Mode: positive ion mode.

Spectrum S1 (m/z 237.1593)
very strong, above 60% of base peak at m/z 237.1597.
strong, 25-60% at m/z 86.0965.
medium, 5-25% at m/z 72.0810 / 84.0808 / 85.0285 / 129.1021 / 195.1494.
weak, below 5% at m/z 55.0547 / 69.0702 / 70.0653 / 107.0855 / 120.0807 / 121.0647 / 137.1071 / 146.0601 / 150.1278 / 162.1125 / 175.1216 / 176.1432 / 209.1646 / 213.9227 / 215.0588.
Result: Tentative composition C13H21N2O2+. This spectrum alone may not be enough to confirm it. Estimated probability 0.82. RT = 2.6 min.
Assigned peaks: m/z 55.0547 C4H7+ | m/z 69.0702 C5H9+ | m/z 70.0653 C4H8N+ | m/z 72.0810 C4H10N+ | m/z 84.0808 C5H10N+ | m/z 85.0285 C4H5O2+ | m/z 86.0965 C5H12N+ | m/z 107.0855 C8H11+ | m/z 120.0807 C8H10N+ | m/z 121.0647 C8H9O+ | m/z 129.1021 C6H13N2O+ | m/z 137.1071 C8H13N2+ | m/z 150.1278 C10H16N+ loss of C3H5NO2 | m/z 176.1432 C12H18N+ loss of CH3NO2 | m/z 195.1494 C11H19N2O+ loss of C2H2O | m/z 209.1646 C12H21N2O+ loss of CO | m/z 237.1597 precursor
Structure candidates for C13H20N2O2 [M+H]+, most likely first: 0.12 NCCCCCNC(=O)C(O)c1ccccc1 (in silico) | 0.88 something else

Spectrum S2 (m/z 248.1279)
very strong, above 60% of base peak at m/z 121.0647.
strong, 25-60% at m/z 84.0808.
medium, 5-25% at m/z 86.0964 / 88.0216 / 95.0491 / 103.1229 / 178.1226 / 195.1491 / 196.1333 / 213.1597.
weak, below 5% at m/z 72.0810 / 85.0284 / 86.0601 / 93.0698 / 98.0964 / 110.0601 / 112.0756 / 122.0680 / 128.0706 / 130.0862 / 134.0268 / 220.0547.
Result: C14H18NO3+; most likely C14H17NO3 as [M+H]+. No structure assigned. Estimated probability 0.84. RT = 2.7 min.
Assigned peaks: m/z 84.0808 C5H10N+ | m/z 86.0964 C5H12N+ | m/z 95.0491 C6H7O+ | m/z 112.0756 C6H10NO+ | m/z 121.0647 C8H9O+ | m/z 178.1226 C11H16NO+ loss of C3H2O2

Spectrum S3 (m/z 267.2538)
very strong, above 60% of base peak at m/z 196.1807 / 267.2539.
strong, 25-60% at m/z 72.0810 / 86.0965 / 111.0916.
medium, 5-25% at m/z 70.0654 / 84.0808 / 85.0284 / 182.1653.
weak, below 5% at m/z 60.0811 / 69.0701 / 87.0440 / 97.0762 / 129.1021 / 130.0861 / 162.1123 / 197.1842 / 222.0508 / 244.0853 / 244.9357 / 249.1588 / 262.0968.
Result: Tentative composition C15H31N4+. Estimated probability 0.78. RT = 2.7 min.
Assigned peaks: m/z 69.0701 C5H9+ | m/z 70.0654 C4H8N+ | m/z 72.0810 C4H10N+ | m/z 84.0808 C5H10N+ | m/z 86.0965 C5H12N+ | m/z 97.0762 C5H9N2+ | m/z 111.0916 C6H11N2+ | m/z 182.1653 C10H20N3+ loss of C5H11N | m/z 196.1807 C11H22N3+ loss of C4H9N | m/z 267.2539 precursor

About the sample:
Organism or sample type: Homo sapiens
Instrument: Q Exactive
Study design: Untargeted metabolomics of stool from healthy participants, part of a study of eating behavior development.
Clinical group: healthy
Method: C18 RP-UHPLC, Q Exactive, positive mode
Extract: ethanol-water (9:1)
Material: stool
Dataset: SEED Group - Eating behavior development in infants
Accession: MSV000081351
